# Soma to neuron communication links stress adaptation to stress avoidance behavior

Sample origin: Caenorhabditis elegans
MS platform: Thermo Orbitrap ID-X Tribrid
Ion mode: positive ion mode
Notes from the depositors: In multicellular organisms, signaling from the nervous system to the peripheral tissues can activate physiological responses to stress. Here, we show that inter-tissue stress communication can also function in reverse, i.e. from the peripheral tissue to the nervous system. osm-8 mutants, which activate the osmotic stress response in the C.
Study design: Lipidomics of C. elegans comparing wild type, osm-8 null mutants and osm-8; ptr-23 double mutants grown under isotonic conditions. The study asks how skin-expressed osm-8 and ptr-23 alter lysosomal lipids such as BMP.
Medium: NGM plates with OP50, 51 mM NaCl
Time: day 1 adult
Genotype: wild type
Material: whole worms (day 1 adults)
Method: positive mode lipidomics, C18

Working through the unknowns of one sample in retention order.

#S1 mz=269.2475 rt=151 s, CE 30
139.112 (86, C9H15O+), 131.121 (76), 123.080 (100, C8H11O+), 121.101 (89, C9H13+), 112.894 (93), 69.009 (73)
Interpretation: Ion formula probably C17H33O2+. The spectrum may be mixed.
Ranked candidates for C17H32O2 [M+H]+: CC1=C(C)C(C)(OC(C)(C)C)C(OC(C)(C)C)CC1: 11% | something else: 89%

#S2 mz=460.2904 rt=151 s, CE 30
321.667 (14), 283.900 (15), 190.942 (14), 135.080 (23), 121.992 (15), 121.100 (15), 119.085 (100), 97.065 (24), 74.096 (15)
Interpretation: Candidate ion formulas, none certain: C23H42NO8+ (score 0.62, explains 55%). Under C23H42NO8+: peaks explained: 135.080 C9H11O+, 119.085 C9H11+, 97.065 C6H9O+. The spectrum may be mixed.

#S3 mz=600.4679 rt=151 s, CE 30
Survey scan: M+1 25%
279.199 (25), 223.284 (24), 199.211 (24), 177.112 (41, C8H17O4+), 133.086 (88, C6H13O3+), 89.059 (100, C4H9O2+), 85.101 (35, C6H13+)
Interpretation: Likely Polidocanol, CCCCCCCCCCCCOCCOCCOCCOCCOCCOCCOCCOCCOCCO or a close isomer (C30H62O10, [M+NH4]+). Likely class: Organooxygen compounds.
Ranked candidates for C30H62O10 [M+NH4]+: Polidocanol, CCCCCCCCCCCCOCCOCCOCCOCCOCCOCCOCCOCCOCCO: 82% | something else: 18%

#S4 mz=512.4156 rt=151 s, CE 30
431.981 (37), 133.086 (86, C6H13O3+), 119.110 (34), 106.054 (39), 89.060 (100, C4H9O2+), 88.112 (45), 71.086 (48, C5H11+), 59.060 (51), 55.024 (38)
Interpretation: Ion formula probably C26H58NO8+. The spectrum may be mixed.

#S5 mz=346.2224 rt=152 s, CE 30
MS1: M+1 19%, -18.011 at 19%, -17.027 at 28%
323.207 (38), 167.012 (35), 139.937 (35), 123.081 (47, C8H11O+), 113.059 (37, C6H9O2+), 99.044 (38, C5H7O2+), 62.060 (100, C2H8NO+)
Interpretation: Ion formula probably C17H32NO6+. A better scan would help confirm this.

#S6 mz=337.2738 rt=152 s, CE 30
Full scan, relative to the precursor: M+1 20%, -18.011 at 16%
337.274 (100, C21H37O3+ (precursor)), 320.258 (29), 160.181 (28), 137.096 (32, C9H13O+), 123.080 (35, C8H11O+), 121.101 (29, C9H13+), 109.101 (44, C8H13+), 96.124 (30), 95.085 (61, C7H11+), 82.068 (32), 69.070 (38, C5H9+)
Interpretation: Ion formula probably C21H37O3+.
Ranked candidates for C21H36O3 [M+H]+: Plakortone C, CCC=CC(CC)CC(C)CC1(CC)CC2(CC)OC(=O)CC2O1: 13% | 13-(3-methyl-5-propylfuran-2-yl)tridecanoic acid, CCCc1cc(C)c(CCCCCCCCCCCCC(=O)O)o1: 4% | something else: 83%

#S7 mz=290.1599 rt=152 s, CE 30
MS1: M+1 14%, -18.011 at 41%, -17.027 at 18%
272.021 (18), 227.127 (20, C12H19O4+), 185.118 (18, C10H17O3+), 169.086 (100, C9H13O3+), 167.106 (32, C10H15O2+), 127.075 (26, C7H11O2+), 101.059 (24, C5H9O2+), 99.045 (16), 60.044 (18)
Interpretation: C13H24NO6+; most likely C13H20O6 as [M+NH4]+. No structure assigned.

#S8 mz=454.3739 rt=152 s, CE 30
396.812 (37), 380.942 (37), 145.860 (36), 141.996 (38), 133.086 (69, C6H13O3+), 119.006 (44), 89.060 (85, C4H9O2+), 88.112 (44), 85.101 (100, C6H13+), 71.085 (78, C5H11+), 57.070 (64, C4H9+)
Interpretation: Ion formula probably C23H52NO7+. The spectrum may be mixed.

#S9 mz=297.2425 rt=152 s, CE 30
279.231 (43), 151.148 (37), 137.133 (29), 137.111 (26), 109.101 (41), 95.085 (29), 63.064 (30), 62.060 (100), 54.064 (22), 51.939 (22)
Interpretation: C18H33O3+; most likely C18H32O3 as [M+H]+. No structure assigned. Much of the strong signal is not assigned to this ion. The spectrum may be mixed.

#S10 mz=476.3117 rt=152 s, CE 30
430.870 (56), 375.264 (90, C22H35N2O3+), 306.774 (56), 99.044 (88, C5H7O2+), 88.112 (100, C5H14N+), 87.869 (66), 87.009 (63), 59.061 (88, C2H7N2+)
Interpretation: Ion formula probably C26H42N3O5+. The spectrum may be mixed.
Ranked candidates for C26H41N3O5 [M+H]+: CC(C)CC(C=O)NC(=O)C(CC(C)C)NC(=O)C(CC(C)C)NC(=O)OCc1ccccc1: 30% | something else: 70%

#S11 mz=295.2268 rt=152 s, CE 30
137.096 (51, C9H13O+), 123.080 (56, C8H11O+), 109.101 (68, C8H13+), 77.896 (39), 62.060 (100)
Interpretation: Ion formula C18H31O3+; adduct and structure open. A better scan would help confirm this. The spectrum may be mixed.

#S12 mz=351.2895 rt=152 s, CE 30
137.133 (100, C10H17+), 123.117 (56, C9H15+), 123.080 (61, C8H11O+), 109.102 (63, C8H13+)
Interpretation: Ion formula probably C22H39O3+. A better scan would help confirm this. The spectrum may be mixed.
Ranked candidates for C22H38O3 [M+H]+: CC(=O)OCC1C(C)CCC2C1(C)CCC1C(C)(C)C(O)CCC12C: 9% | CCC1CC(C)CCC1(C)C1CCC2(C)C(CCC23OCCO3)C1O: 4% | CC(=O)OCCC1(C)CCC2C3(C)CCC(O)C(C)(C)C3CCC21C: 3% | something else: 84%

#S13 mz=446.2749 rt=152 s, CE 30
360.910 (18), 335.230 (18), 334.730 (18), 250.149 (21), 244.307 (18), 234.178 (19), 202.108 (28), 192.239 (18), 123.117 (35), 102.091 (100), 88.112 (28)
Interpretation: Low-mass fragments fit 102.091 C5H12NO+, 88.112 C5H14N+. The spectrum may be mixed.

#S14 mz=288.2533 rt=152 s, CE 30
288.254 (11, C16H34NO3+ (precursor)), 270.279 (100), 252.269 (12), 141.089 (9), 113.059 (13, C6H9O2+), 111.080 (10, C7H11O+), 109.101 (9, C8H13+), 106.086 (43, C4H12NO2+), 97.101 (11, C7H13+), 95.085 (11, C7H11+), 88.076 (26, C4H10NO+), 83.085 (9, C6H11+), 60.044 (64, C2H6NO+), 59.989 (7)
Interpretation: Ion formula C16H34NO3+; adduct and structure open. Likely class: Fatty Acyls. The spectrum may be mixed.

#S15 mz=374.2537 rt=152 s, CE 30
179.787 (39), 170.787 (38), 151.905 (48), 97.064 (51, C6H9O+), 88.112 (100, C5H14N+)
Interpretation: Ion formula probably C19H36NO6+. The spectrum may be mixed.

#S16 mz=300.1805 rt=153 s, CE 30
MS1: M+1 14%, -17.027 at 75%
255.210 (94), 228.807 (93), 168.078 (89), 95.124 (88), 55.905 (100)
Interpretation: Ion formula probably C15H26NO5+. Much of the strong signal is not assigned to this ion.
